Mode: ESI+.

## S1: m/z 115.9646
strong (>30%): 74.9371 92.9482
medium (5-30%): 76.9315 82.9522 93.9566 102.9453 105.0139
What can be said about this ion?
Reads as inorganic or metal-containing ion. (p = 0.80). Elutes at 4.4 min.

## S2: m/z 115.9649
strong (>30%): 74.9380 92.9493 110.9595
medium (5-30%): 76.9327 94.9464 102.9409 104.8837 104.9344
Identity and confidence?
Reads as inorganic or metal-containing ion. (p = 0.80). Elutes at 4.2 min.

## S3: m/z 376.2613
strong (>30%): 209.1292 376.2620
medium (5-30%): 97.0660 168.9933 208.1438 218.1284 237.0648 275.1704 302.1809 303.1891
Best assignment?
Best ion formula, uncertain: C21H34N3O3+. This scan alone may not settle the call. Elutes at 4.3 min.

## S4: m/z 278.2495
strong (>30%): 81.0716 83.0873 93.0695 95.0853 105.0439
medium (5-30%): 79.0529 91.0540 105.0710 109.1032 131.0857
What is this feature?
Composition C18H32NO+; not identified further. Much of the strong signal is not assigned to this ion. Elutes at 4.3 min.

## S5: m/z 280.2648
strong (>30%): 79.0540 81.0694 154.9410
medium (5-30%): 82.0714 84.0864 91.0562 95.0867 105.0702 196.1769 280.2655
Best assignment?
Composition C18H34NO+; not identified further. Much of the strong signal is not assigned to this ion. Elutes at 4.1 min.

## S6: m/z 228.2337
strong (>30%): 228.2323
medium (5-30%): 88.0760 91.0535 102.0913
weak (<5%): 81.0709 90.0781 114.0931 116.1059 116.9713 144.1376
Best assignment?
Likely formula C14H29NO ([M+H]+, ion C14H30NO+). Elutes at 4.2 min.

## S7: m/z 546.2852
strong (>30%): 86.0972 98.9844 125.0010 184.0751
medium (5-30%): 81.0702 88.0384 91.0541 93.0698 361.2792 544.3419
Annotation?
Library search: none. No confident formula. Low-mass fragments fit 93.0698 C7H9+, 91.0541 C7H7+, 88.0384 C3H6NO2+, 86.0972 C5H12N+, 81.0702 C6H9+. Often a marker: 91.0541 (benzyl or tropylium); isomers are possible. Elutes at 4.4 min.

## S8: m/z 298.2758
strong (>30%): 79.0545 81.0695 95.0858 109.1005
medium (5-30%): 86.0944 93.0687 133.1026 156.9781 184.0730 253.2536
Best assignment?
Composition C18H36NO2+; not identified further. Much of the strong signal is not assigned to this ion. Elutes at 4.0 min.

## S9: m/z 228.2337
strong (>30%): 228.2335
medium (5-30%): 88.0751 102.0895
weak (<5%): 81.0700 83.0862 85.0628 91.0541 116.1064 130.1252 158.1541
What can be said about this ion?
[M+H]+ of C14H29NO; probably Tetradecanamide, CCCCCCCCCCCCCC(N)=O or a near isomer. Likely class: Fatty Acyls. (p = 0.77). Elutes at 4.2 min.
Chance of each structure for C14H29NO [M+H]+: Tetradecanamide, CCCCCCCCCCCCCC(N)=O (77%); something else (23%)
Peaks: 228.2335 precursor; 158.1541 C9H20NO+ loss of C5H10; 116.1064 C6H14NO+ loss of C8H16; 88.0751 C4H10NO+ loss of C10H20; 83.0862 C6H11+ loss of C8H19NO; 81.0700 C6H9+ loss of C8H21NO

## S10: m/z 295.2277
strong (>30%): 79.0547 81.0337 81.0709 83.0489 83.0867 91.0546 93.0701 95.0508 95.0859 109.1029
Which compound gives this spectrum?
Composition C18H31O3+; not identified further. This scan alone may not settle the call. (p = 0.96). Elutes at 4.1 min.
Peaks: 95.0859 C7H11+; 93.0701 C7H9+; 91.0546 C7H7+; 83.0867 C6H11+; 83.0489 C5H7O+; 81.0709 C6H9+; 81.0337 C5H5O+; 79.0547 C6H7+

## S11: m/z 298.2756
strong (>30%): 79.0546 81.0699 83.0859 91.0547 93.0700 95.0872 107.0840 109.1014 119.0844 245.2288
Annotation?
Likely formula C18H35NO2 ([M+H]+, ion C18H36NO2+). (p = 0.72). Elutes at 4.1 min.
Peaks: 119.0844 C9H11+ loss of C9H25NO2; 109.1014 C8H13+ loss of C10H23NO2; 93.0700 C7H9+; 91.0547 C7H7+; 83.0859 C6H11+; 81.0699 C6H9+; 79.0546 C6H7+

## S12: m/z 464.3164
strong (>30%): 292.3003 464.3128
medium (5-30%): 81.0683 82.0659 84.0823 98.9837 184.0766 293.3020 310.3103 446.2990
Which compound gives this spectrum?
A weak lead: LPE O-18:2, C23H46NO6P, [M+H]+. (p = 0.68). Elutes at 4.1 min.
Peaks: 464.3128 precursor; 310.3103 C20H40NO+ loss of C3H7O5P; 292.3003 C20H38N+ loss of C3H9O6P; 184.0766 C12H10NO+; 98.9837 H4O4P+; 82.0659 C5H8N+

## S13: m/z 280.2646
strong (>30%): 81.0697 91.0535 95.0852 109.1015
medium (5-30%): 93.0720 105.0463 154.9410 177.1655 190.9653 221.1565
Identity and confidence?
Best ion formula, uncertain: C18H34NO+. Much of the strong signal is not assigned to this ion. Elutes at 4.2 min.

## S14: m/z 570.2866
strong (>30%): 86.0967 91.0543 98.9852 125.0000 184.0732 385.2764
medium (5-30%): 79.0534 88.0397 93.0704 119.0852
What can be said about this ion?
A weak lead: LPS 22:6, C28H44NO9P, [M+H]+. This scan alone may not settle the call. (p = 0.50). Elutes at 4.3 min.
Peaks: 385.2764 C25H37O3+ loss of C3H8NO6P; 184.0732 C5H15NO4P+; 125.0000 C2H6O4P+; 119.0852 C9H11+; 98.9852 H4O4P+; 93.0704 C7H9+; 91.0543 C7H7+; 88.0397 C3H6NO2+; 86.0967 C5H12N+; 79.0534 C6H7+

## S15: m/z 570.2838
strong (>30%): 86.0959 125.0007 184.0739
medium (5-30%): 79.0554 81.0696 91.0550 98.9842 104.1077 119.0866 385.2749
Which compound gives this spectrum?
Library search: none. No confident formula. Low-mass fragments fit 119.0866 C9H11+, 104.1077 C5H14NO+, 91.0550 C7H7+, 86.0959 C5H12N+, 81.0696 C6H9+, 79.0554 C6H7+. Often a marker: 104.1077 (choline); isomers are possible. Elutes at 4.2 min.

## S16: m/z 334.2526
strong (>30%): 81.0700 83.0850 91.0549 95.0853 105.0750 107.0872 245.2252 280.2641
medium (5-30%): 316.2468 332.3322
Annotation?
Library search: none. Formula candidates: C24H32N+ (score 0.13, explains 48%). Low-mass fragments fit 95.0853 C7H11+, 91.0549 C7H7+, 83.0850 C6H11+, 81.0700 C6H9+. Often a marker: 91.0549 (benzyl or tropylium); isomers are possible. Elutes at 4.1 min.

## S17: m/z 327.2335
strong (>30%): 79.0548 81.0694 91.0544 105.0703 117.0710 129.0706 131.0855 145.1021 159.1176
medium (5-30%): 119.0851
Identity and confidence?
Best ion formula, uncertain: C22H31O2+. (p = 0.83). Elutes at 4.1 min.
Chance of each structure for C22H30O2 [M+H]+: C#CC1OC12CCC1C3CC=C4CC(O)CCC4(C)C3CCC12C (14%); 3b-Hydroxydesogestrel, C#CC1(O)CCC2C3CCC4=CC(O)CCC4C3C(=C)CC21CC (8%); C#CC1=C2CC(O)C(C)CC2(C)C2CCC3(C)C(=O)CCC3C2C1 (5%); something else (73%)
Peaks: 159.1176 C12H15+ loss of C10H16O2; 145.1021 C11H13+ loss of C11H18O2; 131.0855 C10H11+ loss of C12H20O2; 129.0706 C10H9+ loss of C12H22O2; 119.0851 C9H11+; 117.0710 C9H9+; 105.0703 C8H9+; 91.0544 C7H7+; 81.0694 C6H9+; 79.0548 C6H7+

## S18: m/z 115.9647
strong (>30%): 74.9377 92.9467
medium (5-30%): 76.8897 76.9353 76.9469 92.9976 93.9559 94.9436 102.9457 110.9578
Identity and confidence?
Reads as inorganic or metal-containing ion. (p = 0.80). Elutes at 4.3 min.

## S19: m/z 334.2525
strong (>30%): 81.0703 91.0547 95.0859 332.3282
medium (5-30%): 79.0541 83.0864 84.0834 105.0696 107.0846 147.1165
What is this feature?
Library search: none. Formula candidates: C24H32N+ (score 0.20, explains 55%). Low-mass fragments fit 147.1165 C11H15+, 105.0696 C8H9+, 95.0859 C7H11+, 91.0547 C7H7+, 83.0864 C6H11+, 81.0703 C6H9+, 79.0541 C6H7+. Often a marker: 91.0547 (benzyl or tropylium); isomers are possible. Elutes at 4.0 min.

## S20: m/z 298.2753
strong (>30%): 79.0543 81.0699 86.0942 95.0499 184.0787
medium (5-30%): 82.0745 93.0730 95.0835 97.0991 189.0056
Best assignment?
Likely formula C18H35NO2 ([M+H]+, ion C18H36NO2+). Much of the strong signal is not assigned to this ion. Elutes at 4.0 min.

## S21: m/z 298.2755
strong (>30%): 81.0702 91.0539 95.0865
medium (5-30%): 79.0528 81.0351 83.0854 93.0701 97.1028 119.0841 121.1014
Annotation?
Likely formula C18H32O2 ([M+NH4]+, ion C18H36NO2+). (p = 0.84). Elutes at 4.1 min.
Peaks: 121.1014 C9H13+ loss of C9H23NO2; 95.0865 C7H11+; 93.0701 C7H9+; 91.0539 C7H7+; 83.0854 C6H11+; 81.0702 C6H9+

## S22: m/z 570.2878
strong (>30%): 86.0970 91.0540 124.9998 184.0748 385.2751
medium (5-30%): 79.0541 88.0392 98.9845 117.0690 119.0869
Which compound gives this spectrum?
A weak lead: LPS 22:6, C28H44NO9P, [M+H]+. This scan alone may not settle the call. (p = 0.51). Elutes at 4.4 min.
Peaks: 385.2751 C25H37O3+ loss of C3H8NO6P; 124.9998 C2H6O4P+; 119.0869 C9H11+; 117.0690 C9H9+; 98.9845 H4O4P+; 91.0540 C7H7+; 88.0392 C3H6NO2+; 86.0970 C5H12N+; 79.0541 C6H7+

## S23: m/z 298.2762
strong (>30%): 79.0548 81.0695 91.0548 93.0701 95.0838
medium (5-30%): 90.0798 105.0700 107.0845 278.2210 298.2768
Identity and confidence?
Composition C18H36NO2+; not identified further. Elutes at 4.0 min.

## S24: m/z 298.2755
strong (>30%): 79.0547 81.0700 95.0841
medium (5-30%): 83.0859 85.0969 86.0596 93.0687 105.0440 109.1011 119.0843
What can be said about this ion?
Likely formula C18H35NO2 ([M+H]+, ion C18H36NO2+). (p = 0.70). Elutes at 4.1 min.
Peaks: 109.1011 C8H13+ loss of C10H23NO2; 86.0596 C4H8NO+; 83.0859 C6H11+; 81.0700 C6H9+; 79.0547 C6H7+

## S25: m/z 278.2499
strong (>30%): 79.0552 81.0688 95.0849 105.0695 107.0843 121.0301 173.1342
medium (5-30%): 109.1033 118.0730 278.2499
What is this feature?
Best ion formula, uncertain: C18H32NO+. Elutes at 4.3 min.

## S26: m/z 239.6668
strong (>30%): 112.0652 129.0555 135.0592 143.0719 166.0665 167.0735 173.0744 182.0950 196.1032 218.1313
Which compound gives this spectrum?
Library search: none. No confident formula. Elutes at 4.0 min.

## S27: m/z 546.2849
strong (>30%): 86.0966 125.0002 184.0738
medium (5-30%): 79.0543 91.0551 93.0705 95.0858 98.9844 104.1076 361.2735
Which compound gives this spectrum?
Best ion formula, uncertain: C26H45NO9P+. This spectrum alone may not be enough to confirm it. (p = 0.72). Elutes at 4.2 min.
Peaks: 361.2735 C23H37O3+ loss of C3H8NO6P; 184.0738 C5H15NO4P+; 125.0002 C2H6O4P+; 104.1076 C5H14NO+; 98.9844 H4O4P+; 95.0858 C7H11+; 93.0705 C7H9+; 91.0551 C7H7+; 86.0966 C5H12N+; 79.0543 C6H7+

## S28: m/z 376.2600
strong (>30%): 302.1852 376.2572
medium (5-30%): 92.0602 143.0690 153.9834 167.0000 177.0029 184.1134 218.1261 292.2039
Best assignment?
Best ion formula, uncertain: C21H34N3O3+. This scan alone may not settle the call. Elutes at 4.3 min.

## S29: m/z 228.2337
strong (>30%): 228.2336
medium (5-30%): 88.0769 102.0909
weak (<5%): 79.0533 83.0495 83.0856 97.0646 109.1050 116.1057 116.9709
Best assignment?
Tentatively Tetradecanamide, CCCCCCCCCCCCCC(N)=O or a related isomer (C14H29NO, [M+H]+). Likely class: Fatty Acyls. (p = 0.58). Elutes at 4.2 min.
Chance of each structure for C14H29NO [M+H]+: Tetradecanamide, CCCCCCCCCCCCCC(N)=O (58%); NN-Dimethyllauramide, CCCCCCCCCCCC(=O)N(C)C (6%); something else (36%)
Peaks: 228.2336 precursor; 102.0909 C5H12NO+ loss of C9H18; 97.0646 C6H9O+ loss of C8H21N; 88.0769 C4H10NO+ loss of C10H20; 83.0856 C6H11+ loss of C8H19NO; 83.0495 C5H7O+ loss of C9H23N; 79.0533 C6H7+ loss of C8H23NO

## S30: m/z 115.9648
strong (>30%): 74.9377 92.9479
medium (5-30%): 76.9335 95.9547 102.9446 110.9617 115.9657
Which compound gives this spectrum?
Reads as inorganic or metal-containing ion. (p = 0.80). Elutes at 4.2 min.

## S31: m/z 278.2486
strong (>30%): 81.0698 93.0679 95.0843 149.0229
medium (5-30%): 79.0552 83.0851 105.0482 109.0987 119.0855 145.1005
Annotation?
Best ion formula, uncertain: C18H32NO+. Much of the strong signal is not assigned to this ion. Elutes at 4.3 min.

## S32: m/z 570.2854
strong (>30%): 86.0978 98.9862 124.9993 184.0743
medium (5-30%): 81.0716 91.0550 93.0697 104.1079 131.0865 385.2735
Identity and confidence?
A weak lead: LPS 22:6, C28H44NO9P, [M+H]+. This scan alone may not settle the call. (p = 0.52). Elutes at 4.4 min.
Peaks: 184.0743 C5H15NO4P+; 131.0865 C10H11+; 124.9993 C2H6O4P+; 104.1079 C5H14NO+; 93.0697 C7H9+; 91.0550 C7H7+

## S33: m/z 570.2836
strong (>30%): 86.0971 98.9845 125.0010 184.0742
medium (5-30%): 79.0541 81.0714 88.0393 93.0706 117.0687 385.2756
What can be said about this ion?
A weak lead: LPS 22:6, C28H44NO9P, [M+H]+. This scan alone may not settle the call. (p = 0.53). Elutes at 4.4 min.
Peaks: 385.2756 C25H37O3+ loss of C3H8NO6P; 184.0742 C5H15NO4P+; 125.0010 C2H6O4P+; 98.9845 H4O4P+; 93.0706 C7H9+; 88.0393 C3H6NO2+; 86.0971 C5H12N+; 79.0541 C6H7+

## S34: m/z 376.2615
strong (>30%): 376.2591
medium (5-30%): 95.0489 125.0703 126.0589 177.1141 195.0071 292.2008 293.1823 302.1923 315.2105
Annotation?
Best ion formula, uncertain: C21H34N3O3+. This scan alone may not settle the call. Elutes at 4.3 min.

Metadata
Organism or sample type: Mus musculus
Mass spectrometer: maXis
Material: footpad tissue
Project: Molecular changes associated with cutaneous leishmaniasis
